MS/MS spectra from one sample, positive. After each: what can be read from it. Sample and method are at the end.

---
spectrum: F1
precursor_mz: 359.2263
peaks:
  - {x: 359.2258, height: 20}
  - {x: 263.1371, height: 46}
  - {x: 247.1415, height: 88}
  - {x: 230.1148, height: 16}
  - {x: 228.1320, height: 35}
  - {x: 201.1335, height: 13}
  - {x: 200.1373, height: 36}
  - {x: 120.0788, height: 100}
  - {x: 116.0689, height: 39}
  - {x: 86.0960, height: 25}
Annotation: Tentative composition C16H31N4O5+. Confidence 0.59. Retention 153 s.
Assigned peaks: 359.2258: C16H31N4O5+ (precursor); 263.1371: C14H19N2O3+ loss of C2H12N2O2; 247.1415: C14H19N2O2+; 230.1148: C14H16NO2+; 228.1320: C10H18N3O3+; 201.1335: C8H17N4O2+; 200.1373: C9H18N3O2+; 120.0788: C8H10N+; 116.0689: C5H10NO2+; 86.0960: C5H12N+

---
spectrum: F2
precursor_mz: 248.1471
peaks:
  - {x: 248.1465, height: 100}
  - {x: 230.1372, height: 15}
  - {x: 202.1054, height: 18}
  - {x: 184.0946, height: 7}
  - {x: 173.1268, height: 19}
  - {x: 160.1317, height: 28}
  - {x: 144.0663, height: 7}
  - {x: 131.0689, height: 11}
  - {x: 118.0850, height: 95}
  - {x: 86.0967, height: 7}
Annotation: [M+H]+ of C11H21NO5; best candidate, uncertain: CCOC(=O)CCNC(=O)C(O)C(C)(C)CO. Likely class: Carboxylic acids and derivatives. Confidence 0.58. Retention 154 s.
Chance of each structure for C11H21NO5 [M+H]+: CCOC(=O)CCNC(=O)C(O)C(C)(C)CO 0.58; other 0.42
Assigned peaks: 248.1465: C11H22NO5+ (precursor); 230.1372: C11H20NO4+ loss of H2O; 202.1054: C9H16NO4+ loss of C2H6O; 184.0946: C9H14NO3+ loss of C2H8O2; 160.1317: C8H18NO2+ loss of C3H4O3; 131.0689: C6H11O3+; 118.0850: C5H12NO2+; 86.0967: C5H12N+

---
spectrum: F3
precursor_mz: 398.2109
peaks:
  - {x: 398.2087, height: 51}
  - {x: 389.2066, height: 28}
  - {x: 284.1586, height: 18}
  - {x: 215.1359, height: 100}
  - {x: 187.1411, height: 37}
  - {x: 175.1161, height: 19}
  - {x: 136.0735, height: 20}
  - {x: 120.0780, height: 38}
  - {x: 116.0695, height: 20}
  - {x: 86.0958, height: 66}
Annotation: Fragments with one fitting formula: 116.0695 C5H10NO2+, 86.0958 C5H12N+. Retention 156 s.

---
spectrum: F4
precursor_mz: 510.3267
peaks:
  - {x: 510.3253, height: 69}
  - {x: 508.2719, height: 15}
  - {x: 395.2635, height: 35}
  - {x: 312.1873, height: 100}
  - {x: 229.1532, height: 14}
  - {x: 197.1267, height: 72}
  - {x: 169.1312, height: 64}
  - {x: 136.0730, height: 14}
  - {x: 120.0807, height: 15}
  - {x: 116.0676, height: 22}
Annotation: Tentatively CC(C)C(N)C(=O)NC(C(=O)N1CCCC1C(=O)NC(C(=O)N1CCCC1C(=O)O)C(C)C)C(C)C or a related isomer (C25H43N5O6, [M+H]+). Likely class: Polypeptides. Confidence 0.52. Retention 158 s.
Chance of each structure for C25H43N5O6 [M+H]+: CC(C)C(N)C(=O)NC(C(=O)N1CCCC1C(=O)NC(C(=O)N1CCCC1C(=O)O)C(C)C)C(C)C 0.41; CC(C)C(N)C(=O)NC(C(=O)NC(C(=O)N1CCCC1C(=O)N1CCCC1C(=O)O)C(C)C)C(C)C 0.07; CC(C)C(NC(=O)C1CCCN1)C(=O)NC(C(=O)NC(C(=O)N1CCCC1C(=O)O)C(C)C)C(C)C (in silico) 0.03; other 0.49
Assigned peaks: 510.3253: C25H44N5O6+ (precursor); 395.2635: C20H35N4O4+; 229.1532: C11H21N2O3+; 197.1267: C10H17N2O2+; 169.1312: C9H17N2O+; 120.0807: C8H10N+

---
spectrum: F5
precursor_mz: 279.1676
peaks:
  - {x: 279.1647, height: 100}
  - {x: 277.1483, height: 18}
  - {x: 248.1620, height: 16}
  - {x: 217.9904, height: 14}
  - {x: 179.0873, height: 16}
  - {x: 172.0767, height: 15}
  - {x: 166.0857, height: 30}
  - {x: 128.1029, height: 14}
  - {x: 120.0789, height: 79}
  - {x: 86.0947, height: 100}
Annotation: C15H23N2O3+; most likely C15H22N2O3 as [M+H]+. No structure assigned. Likely class: Carboxylic acids and derivatives. Confidence 0.81. Retention 160 s.
Chance of each structure for C15H22N2O3 [M+H]+: H-Leu-Phe-OH, CC(C)CC(N)C(=O)NC(Cc1ccccc1)C(=O)O 0.20; H-Ile-Phe, CCC(C)C(N)C(=O)NC(Cc1ccccc1)C(=O)O 0.09; other 0.71
Assigned peaks: 279.1647: C15H23N2O3+ (precursor); 166.0857: C9H12NO2+; 120.0789: C8H10N+; 86.0947: C5H12N+

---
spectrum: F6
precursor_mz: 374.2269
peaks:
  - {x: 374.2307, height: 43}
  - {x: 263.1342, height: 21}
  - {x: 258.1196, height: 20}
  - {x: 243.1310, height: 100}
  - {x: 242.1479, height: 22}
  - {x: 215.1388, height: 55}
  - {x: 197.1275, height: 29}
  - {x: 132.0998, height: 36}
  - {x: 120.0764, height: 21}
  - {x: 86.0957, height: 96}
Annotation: Tentative composition C17H32N3O6+. Confidence 0.53. Retention 160 s.
Chance of each structure for C17H31N3O6 [M+H]+: Glu-Ile-Leu, CCC(C)C(NC(=O)C(N)CCC(=O)O)C(=O)NC(CC(C)C)C(=O)O 0.07; Ile-Glu-Ile, CCC(C)C(N)C(=O)NC(CCC(=O)O)C(=O)NC(C(=O)O)C(C)CC 0.06; Leu-Glu-Ile, CCC(C)C(NC(=O)C(CCC(=O)O)NC(=O)C(N)CC(C)C)C(=O)O 0.05; Leu-Glu-Leu, CC(C)CC(N)C(=O)NC(CCC(=O)O)C(=O)NC(CC(C)C)C(=O)O 0.05; other 0.77
Assigned peaks: 258.1196: C14H16N3O2+; 243.1310: C11H19N2O4+; 242.1479: C11H20N3O3+; 197.1275: C10H17N2O2+; 132.0998: C6H14NO2+; 120.0764: C3H10N3O2+; 86.0957: C5H12N+

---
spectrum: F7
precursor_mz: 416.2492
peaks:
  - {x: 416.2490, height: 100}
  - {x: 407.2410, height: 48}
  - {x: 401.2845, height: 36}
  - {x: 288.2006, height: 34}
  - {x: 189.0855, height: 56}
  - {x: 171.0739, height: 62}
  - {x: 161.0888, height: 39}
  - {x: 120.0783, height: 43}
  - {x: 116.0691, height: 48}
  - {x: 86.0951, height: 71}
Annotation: Tentative composition C18H34N5O6+. This spectrum alone may not be enough to confirm it. Confidence 0.60. Retention 161 s.
Assigned peaks: 416.2490: C18H34N5O6+ (precursor); 288.2006: C12H26N5O3+; 189.0855: C7H13N2O4+; 171.0739: C7H11N2O3+; 120.0783: C8H10N+; 116.0691: C5H10NO2+; 86.0951: C5H12N+

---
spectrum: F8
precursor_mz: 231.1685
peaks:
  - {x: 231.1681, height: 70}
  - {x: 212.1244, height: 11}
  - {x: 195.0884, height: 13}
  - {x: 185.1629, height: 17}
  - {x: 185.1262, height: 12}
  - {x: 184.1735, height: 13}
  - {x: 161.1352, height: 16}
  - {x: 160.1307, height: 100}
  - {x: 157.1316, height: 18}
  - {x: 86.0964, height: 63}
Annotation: C11H23N2O3+; most likely C11H22N2O3 as [M+H]+. No structure assigned. Likely class: Carboxylic acids and derivatives. A better scan would help confirm this. Confidence 0.92. Retention 162 s.
Chance of each structure for C11H22N2O3 [M+H]+: CCOC(=O)C(CC(C)C)NC(=O)C(C)N 0.15; other 0.85
Assigned peaks: 231.1681: C11H23N2O3+ (precursor); 185.1629: C10H21N2O+ loss of CH2O2; 185.1262: C9H17N2O2+ loss of C2H6O; 160.1307: C8H18NO2+ loss of C3H5NO; 157.1316: C8H17N2O+ loss of C3H6O2; 86.0964: C5H12N+

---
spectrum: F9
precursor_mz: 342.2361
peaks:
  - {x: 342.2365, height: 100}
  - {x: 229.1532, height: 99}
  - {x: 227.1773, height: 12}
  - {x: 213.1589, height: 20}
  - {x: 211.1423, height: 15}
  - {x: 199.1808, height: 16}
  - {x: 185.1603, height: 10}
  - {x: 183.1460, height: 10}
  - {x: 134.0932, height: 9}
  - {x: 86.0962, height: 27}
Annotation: Tentatively diprotin A, CCC(C)C(N)C(=O)N1CCCC1C(=O)NC(C(=O)O)C(C)CC or a related isomer (C17H31N3O4, [M+H]+). Likely class: Carboxylic acids and derivatives. Confidence 0.60. Retention 164 s.
Chance of each structure for C17H31N3O4 [M+H]+: diprotin A, CCC(C)C(N)C(=O)N1CCCC1C(=O)NC(C(=O)O)C(C)CC 0.15; other 0.85
Assigned peaks: 342.2365: C17H32N3O4+ (precursor); 229.1532: C11H21N2O3+; 213.1589: C11H21N2O2+; 211.1423: C11H19N2O2+; 199.1808: C11H23N2O+; 183.1460: C10H19N2O+; 86.0962: C5H12N+

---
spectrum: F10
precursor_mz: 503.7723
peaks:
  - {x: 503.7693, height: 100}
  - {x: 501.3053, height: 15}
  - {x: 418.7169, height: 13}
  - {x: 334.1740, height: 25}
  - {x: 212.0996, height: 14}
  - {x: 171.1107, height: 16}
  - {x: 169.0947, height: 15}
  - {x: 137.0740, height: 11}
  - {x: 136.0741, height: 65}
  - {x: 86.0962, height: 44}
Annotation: Fragments with one fitting formula: 86.0962 C5H12N+. Retention 164 s.

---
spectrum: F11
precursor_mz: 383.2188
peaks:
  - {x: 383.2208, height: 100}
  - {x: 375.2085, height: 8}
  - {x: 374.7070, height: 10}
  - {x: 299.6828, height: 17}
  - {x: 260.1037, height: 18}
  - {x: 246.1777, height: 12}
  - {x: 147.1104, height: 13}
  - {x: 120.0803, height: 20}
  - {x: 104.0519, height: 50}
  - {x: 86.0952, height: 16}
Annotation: Fragments with one fitting formula: 147.1104 C6H15N2O2+, 120.0803 C8H10N+, 86.0952 C5H12N+. Retention 165 s.

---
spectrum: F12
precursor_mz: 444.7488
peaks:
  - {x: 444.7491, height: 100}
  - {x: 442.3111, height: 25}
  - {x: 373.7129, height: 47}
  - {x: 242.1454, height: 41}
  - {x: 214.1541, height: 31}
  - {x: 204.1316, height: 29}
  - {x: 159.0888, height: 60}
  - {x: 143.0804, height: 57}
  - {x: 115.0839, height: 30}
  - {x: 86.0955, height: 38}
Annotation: Fragments with one fitting formula: 115.0839 C5H11N2O+, 86.0955 C5H12N+. Retention 165 s.

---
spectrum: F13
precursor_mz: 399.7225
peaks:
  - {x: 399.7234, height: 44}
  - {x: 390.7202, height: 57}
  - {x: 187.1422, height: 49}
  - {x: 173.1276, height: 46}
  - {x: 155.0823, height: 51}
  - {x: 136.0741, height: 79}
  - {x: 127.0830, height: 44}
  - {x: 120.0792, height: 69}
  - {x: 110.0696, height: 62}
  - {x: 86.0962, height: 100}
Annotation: Fragments with one fitting formula: 86.0962 C5H12N+. Retention 168 s.

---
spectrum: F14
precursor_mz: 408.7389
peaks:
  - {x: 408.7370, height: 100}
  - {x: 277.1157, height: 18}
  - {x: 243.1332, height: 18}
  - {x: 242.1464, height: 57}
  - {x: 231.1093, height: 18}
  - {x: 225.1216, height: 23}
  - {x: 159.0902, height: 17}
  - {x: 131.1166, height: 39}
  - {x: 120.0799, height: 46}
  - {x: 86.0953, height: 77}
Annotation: Fragments with one fitting formula: 120.0799 C8H10N+, 86.0953 C5H12N+. Retention 168 s.

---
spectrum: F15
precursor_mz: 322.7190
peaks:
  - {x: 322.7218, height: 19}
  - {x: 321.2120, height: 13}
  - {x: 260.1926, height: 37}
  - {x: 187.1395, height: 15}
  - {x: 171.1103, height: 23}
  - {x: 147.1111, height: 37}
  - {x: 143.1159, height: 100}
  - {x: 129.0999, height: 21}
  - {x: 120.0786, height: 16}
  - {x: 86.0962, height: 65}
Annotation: Fragments with one fitting formula: 86.0962 C5H12N+. Retention 168 s.

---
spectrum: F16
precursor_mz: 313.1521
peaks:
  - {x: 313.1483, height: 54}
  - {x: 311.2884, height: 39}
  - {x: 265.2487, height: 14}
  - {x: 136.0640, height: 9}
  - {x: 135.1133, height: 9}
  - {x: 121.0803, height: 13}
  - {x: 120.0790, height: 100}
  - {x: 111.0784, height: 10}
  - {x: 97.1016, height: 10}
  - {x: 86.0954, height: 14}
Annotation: C18H21N2O3+; most likely C18H20N2O3 as [M+H]+. No structure assigned. Likely class: Carboxylic acids and derivatives. Confidence 0.84. Retention 169 s.
Chance of each structure for C18H20N2O3 [M+H]+: Phe-Phe, NC(Cc1ccccc1)C(=O)NC(Cc1ccccc1)C(=O)O 0.36; other 0.64
Assigned peaks: 313.1483: C18H21N2O3+ (precursor); 120.0790: C8H10N+; 111.0784: C7H11O+; 97.1016: C7H13+; 86.0954: C5H12N+

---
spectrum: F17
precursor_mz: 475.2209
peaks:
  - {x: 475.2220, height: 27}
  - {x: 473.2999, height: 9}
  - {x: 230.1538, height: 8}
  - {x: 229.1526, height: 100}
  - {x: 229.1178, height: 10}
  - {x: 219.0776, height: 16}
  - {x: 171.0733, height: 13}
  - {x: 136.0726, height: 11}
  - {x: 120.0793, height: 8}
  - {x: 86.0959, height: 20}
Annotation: C20H35N4O7S+; most likely C20H34N4O7S as [M+H]+. No structure assigned. Confidence 0.76. Retention 169 s.
Chance of each structure for C20H34N4O7S [M+H]+: CCC(C)C(NC(=O)C1CCCN1C(=O)C(CCSC)NC(=O)C(N)CC(=O)O)C(=O)O (in silico) 0.09; CSCCC(NC(=O)C(N)CC(=O)O)C(=O)N1CCCC1C(=O)NC(CC(C)C)C(=O)O (in silico) 0.04; other 0.87
Assigned peaks: 475.2220: C20H35N4O7S+ (precursor); 229.1526: C11H21N2O3+; 229.1178: C10H17N2O4+; 171.0733: C7H11N2O3+; 120.0793: C8H10N+; 86.0959: C5H12N+

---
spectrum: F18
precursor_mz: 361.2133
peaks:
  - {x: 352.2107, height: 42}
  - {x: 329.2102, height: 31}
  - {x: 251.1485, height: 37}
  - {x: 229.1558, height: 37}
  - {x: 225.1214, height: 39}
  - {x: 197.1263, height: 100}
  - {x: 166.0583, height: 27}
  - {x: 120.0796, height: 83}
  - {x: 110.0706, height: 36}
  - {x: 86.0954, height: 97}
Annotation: Ranked ion formulas (unconfirmed): C17H33N2O4S+, score 0.24. Fragments with one fitting formula: 86.0954 C5H12N+. Retention 169 s.

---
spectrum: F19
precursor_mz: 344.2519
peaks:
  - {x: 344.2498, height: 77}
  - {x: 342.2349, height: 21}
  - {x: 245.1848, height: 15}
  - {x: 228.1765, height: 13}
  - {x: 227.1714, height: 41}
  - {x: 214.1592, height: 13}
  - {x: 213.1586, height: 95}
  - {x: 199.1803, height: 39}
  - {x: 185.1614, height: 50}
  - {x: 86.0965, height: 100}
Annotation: Tentatively Ile-Val-Leu, CCC(C)C(N)C(=O)NC(C(=O)NC(CC(C)C)C(=O)O)C(C)C or a related isomer (C17H33N3O4, [M+H]+). Confidence 0.50. Retention 170 s.
Assigned peaks: 344.2498: C17H34N3O4+ (precursor); 245.1848: C12H25N2O3+ loss of C5H9NO; 227.1714: C12H23N2O2+; 213.1586: C11H21N2O2+; 199.1803: C11H23N2O+; 185.1614: C10H21N2O+; 86.0965: C5H12N+

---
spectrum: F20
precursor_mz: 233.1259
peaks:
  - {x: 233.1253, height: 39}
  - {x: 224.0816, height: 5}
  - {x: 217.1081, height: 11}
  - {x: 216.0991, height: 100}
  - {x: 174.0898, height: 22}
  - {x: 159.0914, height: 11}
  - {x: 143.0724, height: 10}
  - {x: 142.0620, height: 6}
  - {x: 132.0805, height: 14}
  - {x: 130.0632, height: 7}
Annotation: Likely Tryptophan ethyl ester, CCOC(=O)C(N)Cc1c[nH]c2ccccc12 (C13H16N2O2, [M+H]+). Confidence 0.81. Retention 171 s.
Chance of each structure for C13H16N2O2 [M+H]+: Tryptophan ethyl ester, CCOC(=O)C(N)Cc1c[nH]c2ccccc12 0.81; other 0.19
Assigned peaks: 233.1253: C13H17N2O2+ (precursor); 216.0991: C13H14NO2+ loss of NH3; 174.0898: C11H12NO+ loss of C2H5NO; 159.0914: C10H11N2+ tryptophan immonium; 132.0805: C9H10N+ (piece *Cc1c[nH]c2ccccc12); 130.0632: C9H8N+ indolylmethyl (quinolinium)

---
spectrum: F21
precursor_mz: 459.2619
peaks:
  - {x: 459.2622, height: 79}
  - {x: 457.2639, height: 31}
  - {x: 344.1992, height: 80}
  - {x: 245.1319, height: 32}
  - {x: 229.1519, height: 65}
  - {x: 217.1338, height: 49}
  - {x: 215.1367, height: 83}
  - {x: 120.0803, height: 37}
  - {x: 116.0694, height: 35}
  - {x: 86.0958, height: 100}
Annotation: C21H39N4O5S+; most likely C21H38N4O5S as [M+H]+. No structure assigned. A better scan would help confirm this. Confidence 0.91. Retention 172 s.
Assigned peaks: 459.2622: C21H39N4O5S+ (precursor); 344.1992: C16H30N3O3S+; 229.1519: C11H21N2O3+; 215.1367: C10H19N2O3+; 120.0803: C8H10N+; 116.0694: C5H10NO2+; 86.0958: C5H12N+

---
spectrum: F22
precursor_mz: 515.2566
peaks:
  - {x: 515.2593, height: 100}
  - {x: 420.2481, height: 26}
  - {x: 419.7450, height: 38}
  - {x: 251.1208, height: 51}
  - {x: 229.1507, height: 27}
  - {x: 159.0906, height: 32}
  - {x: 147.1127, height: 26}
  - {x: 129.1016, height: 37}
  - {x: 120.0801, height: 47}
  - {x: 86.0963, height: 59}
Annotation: Fragments with one fitting formula: 120.0801 C8H10N+, 86.0963 C5H12N+. Retention 175 s.

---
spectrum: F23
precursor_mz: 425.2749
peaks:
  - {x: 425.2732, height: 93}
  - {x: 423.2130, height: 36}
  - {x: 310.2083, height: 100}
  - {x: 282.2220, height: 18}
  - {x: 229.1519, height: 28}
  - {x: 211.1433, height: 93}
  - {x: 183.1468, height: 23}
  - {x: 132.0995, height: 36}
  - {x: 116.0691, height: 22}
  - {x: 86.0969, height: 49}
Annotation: Tentative composition C21H37N4O5+. A better scan would help confirm this. Confidence 0.70. Retention 175 s.
Assigned peaks: 425.2732: C21H37N4O5+ (precursor); 310.2083: C16H28N3O3+; 282.2220: C20H28N+; 229.1519: C11H21N2O3+; 211.1433: C11H19N2O2+; 183.1468: C10H19N2O+; 116.0691: C5H10NO2+; 86.0969: C5H12N+

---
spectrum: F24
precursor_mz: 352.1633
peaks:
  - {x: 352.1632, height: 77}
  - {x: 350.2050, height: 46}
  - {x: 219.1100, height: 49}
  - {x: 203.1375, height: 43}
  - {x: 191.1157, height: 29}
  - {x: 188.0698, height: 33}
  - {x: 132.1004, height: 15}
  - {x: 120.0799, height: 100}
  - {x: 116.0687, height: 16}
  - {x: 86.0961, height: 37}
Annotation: Tentatively H-phe-trp-oh, NC(Cc1ccccc1)C(=O)NC(Cc1c[nH]c2ccccc12)C(=O)O or a related isomer (C20H21N3O3, [M+H]+). A better scan would help confirm this. Confidence 0.68. Retention 177 s.
Chance of each structure for C20H21N3O3 [M+H]+: H-phe-trp-oh, NC(Cc1ccccc1)C(=O)NC(Cc1c[nH]c2ccccc12)C(=O)O 0.42; other 0.58
Assigned peaks: 352.1632: C20H22N3O3+ (precursor); 219.1100: C12H15N2O2+; 191.1157: C11H15N2O+; 188.0698: C11H10NO2+; 132.1004: C6H14NO2+; 120.0799: C8H10N+; 116.0687: C5H10NO2+; 86.0961: C5H12N+

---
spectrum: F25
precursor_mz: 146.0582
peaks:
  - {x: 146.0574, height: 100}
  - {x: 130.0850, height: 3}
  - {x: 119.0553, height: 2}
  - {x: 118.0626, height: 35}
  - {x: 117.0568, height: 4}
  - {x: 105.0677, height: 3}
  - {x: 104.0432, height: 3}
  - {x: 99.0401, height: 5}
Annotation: Ion formula C9H8NO+; adduct and structure open. Likely class: Indoles and derivatives. A better scan would help confirm this. Confidence 0.91. Retention 178 s.
Assigned peaks: 146.0574: C9H8NO+ (precursor); 118.0626: C8H8N+ loss of CO

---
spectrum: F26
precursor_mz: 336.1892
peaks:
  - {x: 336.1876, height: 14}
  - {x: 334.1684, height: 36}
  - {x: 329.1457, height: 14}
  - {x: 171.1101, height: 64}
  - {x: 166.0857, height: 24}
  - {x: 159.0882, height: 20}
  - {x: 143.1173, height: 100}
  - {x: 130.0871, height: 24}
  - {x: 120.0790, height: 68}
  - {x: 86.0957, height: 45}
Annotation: Tentatively Gly-Leu-Phe, CC(C)CC(NC(=O)CN)C(=O)NC(Cc1ccccc1)C(=O)O or a related isomer (C17H25N3O4, [M+H]+). A better scan would help confirm this. Confidence 0.51. Retention 178 s.
Assigned peaks: 336.1876: C17H26N3O4+ (precursor); 171.1101: C8H15N2O2+; 166.0857: C9H12NO2+; 143.1173: C7H15N2O+; 120.0790: C8H10N+; 86.0957: C5H12N+

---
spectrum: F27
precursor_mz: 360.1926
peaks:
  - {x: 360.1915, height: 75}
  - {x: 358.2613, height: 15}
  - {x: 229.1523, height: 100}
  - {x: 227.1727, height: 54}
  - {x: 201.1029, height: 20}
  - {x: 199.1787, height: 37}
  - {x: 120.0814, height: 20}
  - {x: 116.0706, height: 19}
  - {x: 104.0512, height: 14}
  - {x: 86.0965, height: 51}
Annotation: C16H30N3O4S+; most likely C16H29N3O4S as [M+H]+. No structure assigned. Confidence 0.77. Retention 179 s.
Chance of each structure for C16H29N3O4S [M+H]+: Met-Pro-Ile, CCC(C)C(NC(=O)C1CCCN1C(=O)C(N)CCSC)C(=O)O 0.15; Met-Pro-Leu, CSCCC(N)C(=O)N1CCCC1C(=O)NC(CC(C)C)C(=O)O 0.05; other 0.80
Assigned peaks: 360.1915: C16H30N3O4S+ (precursor); 229.1523: C11H21N2O3+; 227.1727: C12H23N2O2+; 201.1029: C9H17N2OS+; 199.1787: C11H23N2O+; 116.0706: C5H10NO2+; 104.0512: C4H10NS+; 86.0965: C5H12N+

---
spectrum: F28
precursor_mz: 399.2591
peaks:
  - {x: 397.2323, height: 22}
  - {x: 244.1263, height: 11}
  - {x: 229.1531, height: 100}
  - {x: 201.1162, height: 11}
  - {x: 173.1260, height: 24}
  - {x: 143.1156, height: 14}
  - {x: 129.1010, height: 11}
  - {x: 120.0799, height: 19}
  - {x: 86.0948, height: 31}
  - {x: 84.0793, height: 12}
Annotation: C19H35N4O5+; most likely C19H34N4O5 as [M+H]+. No structure assigned. Likely class: Polypeptides. A better scan would help confirm this. Confidence 0.84. Retention 180 s.
Assigned peaks: 244.1263: C10H18N3O4+; 229.1531: C11H21N2O3+; 173.1260: C8H17N2O2+; 143.1156: C7H15N2O+; 129.1010: C6H13N2O+; 120.0799: C8H10N+; 86.0948: C5H12N+; 84.0793: C5H10N+

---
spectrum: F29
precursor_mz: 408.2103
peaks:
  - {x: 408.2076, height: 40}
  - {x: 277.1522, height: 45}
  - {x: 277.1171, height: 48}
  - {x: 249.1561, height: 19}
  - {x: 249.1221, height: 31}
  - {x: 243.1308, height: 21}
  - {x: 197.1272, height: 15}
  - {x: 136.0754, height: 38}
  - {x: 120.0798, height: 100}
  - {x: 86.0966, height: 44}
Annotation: Tentatively Phe-Leu-Glu, CC(C)CC(NC(=O)C(N)Cc1ccccc1)C(=O)NC(CCC(=O)O)C(=O)O or a related isomer (C20H29N3O6, [M+H]+). Confidence 0.51. Retention 181 s.
Assigned peaks: 408.2076: C20H30N3O6+ (precursor); 277.1522: C15H21N2O3+; 249.1561: C14H21N2O2+; 249.1221: C13H17N2O3+; 243.1308: C11H19N2O4+; 197.1272: C10H17N2O2+; 136.0754: C8H10NO+; 120.0798: C8H10N+; 86.0966: C5H12N+

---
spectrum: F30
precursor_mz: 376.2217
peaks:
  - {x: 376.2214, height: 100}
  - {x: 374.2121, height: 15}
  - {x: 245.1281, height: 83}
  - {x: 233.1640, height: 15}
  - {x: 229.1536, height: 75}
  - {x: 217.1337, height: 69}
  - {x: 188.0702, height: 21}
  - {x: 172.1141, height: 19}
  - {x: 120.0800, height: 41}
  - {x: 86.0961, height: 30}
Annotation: C20H30N3O4+; most likely C20H29N3O4 as [M+H]+. No structure assigned. A better scan would help confirm this. Confidence 0.76. Retention 182 s.
Chance of each structure for C20H29N3O4 [M+H]+: Phe-Pro-Ile, CCC(C)C(NC(=O)C1CCCN1C(=O)C(N)Cc1ccccc1)C(=O)O 0.31; other 0.69
Assigned peaks: 376.2214: C20H30N3O4+ (precursor); 233.1640: C14H21N2O+; 229.1536: C11H21N2O3+; 217.1337: C13H17N2O+; 188.0702: C11H10NO2+; 120.0800: C8H10N+; 86.0961: C5H12N+

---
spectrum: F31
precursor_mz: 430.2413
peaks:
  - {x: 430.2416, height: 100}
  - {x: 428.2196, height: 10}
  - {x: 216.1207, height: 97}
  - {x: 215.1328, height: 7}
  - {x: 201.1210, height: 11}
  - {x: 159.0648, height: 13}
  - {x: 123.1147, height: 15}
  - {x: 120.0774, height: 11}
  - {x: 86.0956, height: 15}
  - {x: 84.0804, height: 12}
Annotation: Likely COC(=O)CCC(=O)OCCN1C(C)(C)CC(OC(=O)CCC(=O)OC)CC1(C)C (C21H35NO8, [M+H]+). A better scan would help confirm this. Confidence 0.73. Retention 183 s.
Chance of each structure for C21H35NO8 [M+H]+: COC(=O)CCC(=O)OCCN1C(C)(C)CC(OC(=O)CCC(=O)OC)CC1(C)C 0.73; other 0.27
Assigned peaks: 430.2416: C21H36NO8+ (precursor); 216.1207: C10H18NO4+; 159.0648: C7H11O4+ (piece *CCOC(=O)CCC(=O)OC); 123.1147: C9H15+; 86.0956: C5H12N+; 84.0804: C5H10N+ tetrahydropyridinium (piperidine type)

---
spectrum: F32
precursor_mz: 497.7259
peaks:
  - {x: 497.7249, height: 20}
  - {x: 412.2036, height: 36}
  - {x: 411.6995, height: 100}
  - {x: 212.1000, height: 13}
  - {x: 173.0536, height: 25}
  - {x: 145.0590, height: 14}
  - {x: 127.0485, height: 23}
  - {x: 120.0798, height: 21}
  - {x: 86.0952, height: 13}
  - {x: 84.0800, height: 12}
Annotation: Fragments with one fitting formula: 86.0952 C5H12N+, 84.0800 C5H10N+. Retention 183 s.

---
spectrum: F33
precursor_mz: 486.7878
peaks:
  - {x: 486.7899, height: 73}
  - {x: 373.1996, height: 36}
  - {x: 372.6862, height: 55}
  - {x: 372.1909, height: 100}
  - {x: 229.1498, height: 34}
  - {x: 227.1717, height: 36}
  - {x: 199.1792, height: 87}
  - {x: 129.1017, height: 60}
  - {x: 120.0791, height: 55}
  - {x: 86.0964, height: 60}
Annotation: Fragments with one fitting formula: 86.0964 C5H12N+. Retention 185 s.

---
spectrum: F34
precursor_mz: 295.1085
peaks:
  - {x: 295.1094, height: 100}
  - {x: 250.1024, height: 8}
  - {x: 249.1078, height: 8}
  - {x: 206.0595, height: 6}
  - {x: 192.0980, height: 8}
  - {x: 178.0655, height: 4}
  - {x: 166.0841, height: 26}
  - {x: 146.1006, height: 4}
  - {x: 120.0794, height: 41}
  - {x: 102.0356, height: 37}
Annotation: Tentative composition C14H19N2O3S+. A better scan would help confirm this. Confidence 0.71. Retention 186 s.
Assigned peaks: 295.1094: C14H19N2O3S+ (precursor); 206.0595: C11H12NOS+ loss of C3H7NO2; 178.0655: C10H12NS+; 166.0841: C9H12NO2+; 120.0794: C8H10N+; 102.0356: C4H8NS+

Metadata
Source: Mus musculus
Mass spectrometer: maXis
Preparation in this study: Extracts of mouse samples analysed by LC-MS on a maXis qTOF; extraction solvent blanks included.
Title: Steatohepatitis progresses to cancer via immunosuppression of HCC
